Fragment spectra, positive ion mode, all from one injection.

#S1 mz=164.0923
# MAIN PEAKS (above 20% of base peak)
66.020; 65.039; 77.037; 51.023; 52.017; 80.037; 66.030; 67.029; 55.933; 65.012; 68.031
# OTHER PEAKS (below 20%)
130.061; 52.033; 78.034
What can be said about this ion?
Likely formula C7H9N5 ([M+H]+, ion C7H10N5+). Elutes at 0.7 min.
Peak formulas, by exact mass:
  51.023: C4H3+
  52.017: C3H2N+
  65.012: C3HN2+ (C4H9N3 lost)
  67.029: C3H3N2+ (C4H7N3 lost)
  78.034: C5H4N+ (C2H6N4 lost)

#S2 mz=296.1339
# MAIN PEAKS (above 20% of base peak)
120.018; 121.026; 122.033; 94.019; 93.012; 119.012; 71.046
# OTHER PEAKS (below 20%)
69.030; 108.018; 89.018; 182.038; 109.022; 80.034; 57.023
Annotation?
Likely N6,N6-Dimethyladenosine, CN(C)c1ncnc2c1ncn2C1OC(CO)C(O)C1O (C12H17N5O4, [M+H]+). This scan alone may not settle the call. Elutes at 0.8 min.
Peak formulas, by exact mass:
  80.034: CH6NO3+
  108.018: C4H2N3O+
  122.033: C5H4N3O+
Structure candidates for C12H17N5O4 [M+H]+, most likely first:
  N6,N6-Dimethyladenosine, CN(C)c1ncnc2c1ncn2C1OC(CO)C(O)C1O: 0.74
  other: 0.26

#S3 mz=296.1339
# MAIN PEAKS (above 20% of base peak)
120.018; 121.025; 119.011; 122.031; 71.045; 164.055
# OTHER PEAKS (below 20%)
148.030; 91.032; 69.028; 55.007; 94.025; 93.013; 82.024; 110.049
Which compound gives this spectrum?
Likely N6,N6-Dimethyladenosine, CN(C)c1ncnc2c1ncn2C1OC(CO)C(O)C1O (C12H17N5O4, [M+H]+). This scan alone may not settle the call. Elutes at 0.8 min.
Peak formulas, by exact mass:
  121.025: C2H5N2O4+
  164.055: C6H6N5O+
Structure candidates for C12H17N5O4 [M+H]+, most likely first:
  N6,N6-Dimethyladenosine, CN(C)c1ncnc2c1ncn2C1OC(CO)C(O)C1O: 0.76
  other: 0.24

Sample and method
Source: Antarctic bacteria
Acquired on: Agilent QTOF
Treatment: lipopolysaccharide (LPS)
Medium: YES
Study: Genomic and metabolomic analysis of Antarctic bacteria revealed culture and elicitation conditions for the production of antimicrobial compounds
Tags: Metabolome, Antarctic, Bacteria
